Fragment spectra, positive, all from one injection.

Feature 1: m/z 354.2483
over 40% at m/z 103.076 [C5H11O2+].
10 to 40% at m/z 85.065 [C5H9O+]; 87.045 [C4H7O2+]; 89.060 [C4H9O2+]; 129.091 [C7H13O2+]; 133.086; 147.101 [C7H15O3+]; 354.248 [C16H36NO7+ precursor].
up to 10% at m/z 86.069; 88.048; 104.079; 117.091; 130.094; 131.070; 148.105; 173.117 [C9H17O3+]; 174.121; 177.112; 191.127; 337.221.
Ion C16H36NO7+, likely [M+NH4]+ of C16H32O7; structure open. Class: Organooxygen compounds. RT = 186 s

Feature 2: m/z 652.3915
over 40% at m/z 103.076 [C5H11O2+].
10 to 40% at m/z 95.016 [C2H7O2S+]; 147.047 [C6H11O2S+]; 147.101 [C7H15O3+]; 191.073 [C8H15O3S+].
up to 10% at m/z 77.006; 87.045 [C4H7O2+]; 89.060 [C4H9O2+]; 104.079; 109.032; 115.076; 117.091 [C6H13O2+]; 121.032 [C4H9O2S+]; 133.086; 135.047; 145.068; 148.048; 148.105; 159.102; 161.118; 165.058 [C6H13O3S+]; 179.073; 189.094; 192.075; 235.099; 279.126; 297.138; 447.348; 617.349; 652.395 [C28H62NO13S+ precursor].
Ion formula probably C28H62NO13S+. RT = 187 s

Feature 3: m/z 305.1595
over 40% at m/z 155.070; 173.081 [C8H13O4+].
10 to 40% at m/z 87.045 [C4H7O2+]; 89.060 [C4H9O2+]; 103.076 [C5H11O2+]; 111.044 [C6H7O2+]; 129.055 [C6H9O3+]; 217.107 [C10H17O5+ (loss of C4H8O2)]; 305.159 [C14H25O7+ precursor].
up to 10% at m/z 83.050 [C5H7O+]; 83.086; 85.065 [C5H9O+]; 88.049; 99.045; 100.077; 101.060 [C5H9O2+]; 117.092; 123.092; 127.075 [C7H11O2+]; 129.093 [C7H13O2+]; 133.086; 137.061; 147.104 [C7H15O3+]; 149.071; 156.074; 174.084; 175.088; 177.114; 183.104; 199.100; 218.113; 233.098; 251.083; 259.080; 261.133 [C12H21O6+ (loss of C2H4O)]; 273.066.
The ion is C14H25O7+. This scan alone may not settle the call. RT = 187 s

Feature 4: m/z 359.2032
over 40% at m/z 359.204 [C16H32NaO7+ precursor].
10 to 40% at m/z 317.157 [C13H26NaO7+ (loss of C3H6)].
up to 10% at m/z 318.160.
Ion C16H32NaO7+, likely [M+Na]+ of C16H32O7; structure open. This scan alone may not settle the call. RT = 188 s.
Ranked candidates for C16H32O7 [M+Na]+: C=CCOCCOCCOCCOCCOCCOCCOC, p=0.20; not listed, p=0.80

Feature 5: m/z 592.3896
over 40% at m/z 103.076 [C5H11O2+].
10 to 40% at m/z 147.101 [C7H15O3+]; 592.390 [C26H58NO13+ precursor].
up to 10% at m/z 87.045; 89.060 [C4H9O2+]; 104.079; 117.091; 133.086; 148.105; 177.112; 191.128; 575.364.
[M+NH4]+ of C26H54O13; best candidate, uncertain: COCCOCCOCCOCCOCCOCCOCCOCCOCCOCCOCCOCCOC. Class: Organooxygen compounds. RT = 188 s.
Ranked candidates for C26H54O13 [M+NH4]+: COCCOCCOCCOCCOCCOCCOCCOCCOCCOCCOCCOCCOC, p=0.58; not listed, p=0.42

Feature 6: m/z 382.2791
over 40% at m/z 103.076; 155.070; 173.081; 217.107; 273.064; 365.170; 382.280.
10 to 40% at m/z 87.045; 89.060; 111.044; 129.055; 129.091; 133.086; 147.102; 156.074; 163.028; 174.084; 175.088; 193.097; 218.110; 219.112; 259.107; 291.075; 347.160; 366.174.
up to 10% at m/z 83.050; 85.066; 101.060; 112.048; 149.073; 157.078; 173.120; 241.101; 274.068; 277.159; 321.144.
Fragments with one fitting formula: 89.060 C4H9O2+, 87.045 C4H7O2+, 85.066 C5H9O+, 83.050 C5H7O+. Possible markers: 89.060 (polyethylene glycol unit). RT = 188 s

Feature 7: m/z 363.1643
over 40% at m/z 155.070; 173.081 [C8H13O4+]; 217.107 [C10H17O5+].
10 to 40% at m/z 111.044 [C6H7O2+]; 174.084.
up to 10% at m/z 83.050 [C5H7O+]; 89.060; 101.060 [C5H9O2+]; 107.070; 112.048; 127.075; 129.055 [C6H9O3+]; 147.065; 149.071; 156.073; 193.097; 199.096; 218.110; 235.117; 241.097; 259.107; 277.154; 321.144; 345.154; 347.159.
[M+H]+ of C16H26O9; best candidate, uncertain: O=C(O)CCCCC(=O)OCCOCCOC(=O)CCCCC(=O)O. RT = 188 s.
Ranked candidates for C16H26O9 [M+H]+: O=C(O)CCCCC(=O)OCCOCCOC(=O)CCCCC(=O)O, p=0.57; not listed, p=0.43

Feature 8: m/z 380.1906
over 40% at m/z 173.081 [C8H13O4+ (piece *CCOC(=O)CCCCC(=O)O)]; 217.107 [C10H17O5+ (piece *CCOCCOC(=O)CCCCC(=O)O)].
10 to 40% at m/z 111.044 [C6H7O2+]; 155.070; 174.084.
up to 10% at m/z 83.050; 89.060; 101.060 [C5H9O2+ (piece *CCCCC(=O)O)]; 107.071; 112.048; 129.055 [C6H9O3+ (piece *C(=O)CCCCC(=O)O)]; 147.065; 156.074; 199.096; 218.110; 235.117 [C10H19O6+ (piece *OCCOCCOC(=O)CCCCC(=O)O)]; 273.064; 327.143; 345.154 [C16H25O8+ (loss of H2O + NH3)]; 346.157; 365.170.
[M+NH4]+ of C16H26O9, probably O=C(O)CCCCC(=O)OCCOCCOC(=O)CCCCC(=O)O. RT = 188 s.
Ranked candidates for C16H26O9 [M+NH4]+: O=C(O)CCCCC(=O)OCCOCCOC(=O)CCCCC(=O)O, p=0.78; not listed, p=0.22

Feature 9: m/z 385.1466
over 40% at m/z 385.146 [C16H26NaO9+ precursor].
up to 10% at m/z 89.060 [C4H9O2+]; 103.076 [C5H11O2+]; 133.086; 147.104; 177.115; 257.100; 259.075.
[M+Na]+ of C16H26O9; best candidate, uncertain: O=C(O)CCCCC(=O)OCCOCCOC(=O)CCCCC(=O)O. Class: Carboxylic acids and derivatives. Another ion of the same compound would help confirm this. RT = 189 s

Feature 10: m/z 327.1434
over 40% at m/z 151.086; 155.070; 173.081 [C8H13O4+].
10 to 40% at m/z 101.060 [C5H9O2+]; 111.044 [C6H7O2+]; 129.055 [C6H9O3+]; 174.084.
up to 10% at m/z 83.050 [C5H7O+]; 85.065; 87.044; 89.024; 89.060; 103.076; 106.065; 112.048; 113.060; 123.092; 124.076; 127.075 [C7H11O2+]; 130.058; 133.076; 133.086; 147.080; 152.090; 156.074; 175.074; 181.050; 217.107; 218.110; 219.102; 221.081; 247.096; 327.142 [C14H24NaO7+ precursor].
Ion C14H24NaO7+, likely [M+Na]+ of C14H24O7; structure open. Another ion of the same compound would help confirm this. RT = 189 s

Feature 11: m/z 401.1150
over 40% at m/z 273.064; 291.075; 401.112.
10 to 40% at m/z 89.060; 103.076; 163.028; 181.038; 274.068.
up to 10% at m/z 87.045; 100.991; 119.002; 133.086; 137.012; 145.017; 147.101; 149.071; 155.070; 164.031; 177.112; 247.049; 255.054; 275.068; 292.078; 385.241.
Fragments with one fitting formula: 89.060 C4H9O2+. Ranked ion formulas (unconfirmed): C20H21N2O5S+, score 0.18. RT = 190 s

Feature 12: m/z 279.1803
over 40% at m/z 103.076 [C5H11O2+]; 111.044 [C6H7O2+]; 157.086; 217.107 [C10H17O5+ (loss of C3H10O)]; 219.076; 237.087.
10 to 40% at m/z 89.060 [C4H9O2+]; 101.060 [C5H9O2+]; 107.071 [C4H11O3+]; 129.055 [C6H9O3+]; 129.091 [C7H13O2+]; 149.023; 155.070; 173.081; 175.050; 175.097 [C8H15O4+]; 193.097; 201.112 [C10H17O4+ (loss of C3H10O2)]; 236.103; 239.089; 261.133; 263.149 [C12H23O6+ (loss of CH4)].
up to 10% at m/z 83.050 [C5H7O+]; 87.045 [C4H7O2+]; 104.079; 111.081 [C7H11O+]; 147.055; 147.102 [C7H15O3+]; 149.071; 156.074; 158.089; 174.084; 193.061; 199.096 [C10H15O4+ (loss of C3H12O2)]; 218.110; 262.136.
Ion formula probably C13H27O6+. Another ion of the same compound would help confirm this. RT = 190 s

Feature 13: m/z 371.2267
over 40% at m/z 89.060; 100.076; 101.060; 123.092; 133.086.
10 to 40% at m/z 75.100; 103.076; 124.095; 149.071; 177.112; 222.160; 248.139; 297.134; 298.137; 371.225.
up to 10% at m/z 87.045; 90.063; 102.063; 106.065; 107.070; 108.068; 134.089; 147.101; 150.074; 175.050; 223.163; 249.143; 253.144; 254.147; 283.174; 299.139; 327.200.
[M+H]+ of C16H34O9; best candidate, uncertain: Octaethylene glycol, OCCOCCOCCOCCOCCOCCOCCOCCO. RT = 192 s

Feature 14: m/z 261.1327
over 40% at m/z 155.070.
10 to 40% at m/z 83.050 [C5H7O+]; 101.060 [C5H9O2+]; 111.044 [C6H7O2+]; 129.055 [C6H9O3+]; 129.091 [C7H13O2+]; 157.086 [C8H13O3+]; 173.081 [C8H13O4+ (loss of C4H8O2)]; 217.107 [C10H17O5+ (loss of C2H4O)]; 261.133 [C12H21O6+ precursor].
up to 10% at m/z 83.086; 85.065; 87.045; 89.024; 89.060 [C4H9O2+]; 99.044; 111.081; 112.048; 113.060; 114.128; 120.081; 127.075 [C7H11O2+]; 133.086; 137.060; 149.023; 149.071; 151.096; 156.074; 174.084; 175.050; 175.097 [C8H15O4+ (loss of C4H6O2)]; 180.113; 199.096; 201.112 [C10H17O4+ (loss of C2H4O2)]; 218.110; 245.128.
Ion formula probably C12H21O6+. RT = 192 s

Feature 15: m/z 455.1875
over 40% at m/z 239.089 [C10H16NaO5+].
10 to 40% at m/z 240.092; 455.188 [C20H32NaO10+ precursor].
up to 10% at m/z 89.060; 103.076; 133.086; 173.081; 241.093.
[2M+Na]+ of C10H16O5, probably Lactone G (AA-DEG), O=C1CCCCC(=O)OCCOCCO1. Another ion of the same compound would help confirm this. RT = 192 s

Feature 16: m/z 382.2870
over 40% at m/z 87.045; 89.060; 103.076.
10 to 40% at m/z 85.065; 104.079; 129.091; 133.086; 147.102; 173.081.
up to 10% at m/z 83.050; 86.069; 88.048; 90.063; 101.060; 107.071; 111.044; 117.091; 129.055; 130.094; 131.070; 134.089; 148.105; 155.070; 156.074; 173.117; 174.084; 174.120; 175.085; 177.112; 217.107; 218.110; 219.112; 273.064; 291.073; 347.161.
Fragments with one fitting formula: 89.060 C4H9O2+, 87.045 C4H7O2+. Possible markers: 89.060 (polyethylene glycol unit). RT = 192 s

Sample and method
Species: Homo sapiens
Instrument: Q Exactive
Preparation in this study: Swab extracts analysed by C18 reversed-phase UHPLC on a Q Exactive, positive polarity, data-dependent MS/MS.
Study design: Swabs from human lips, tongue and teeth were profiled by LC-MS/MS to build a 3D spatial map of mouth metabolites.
Material: mouth swab
Method: C18 RP-UHPLC, Q Exactive, positive mode
Study: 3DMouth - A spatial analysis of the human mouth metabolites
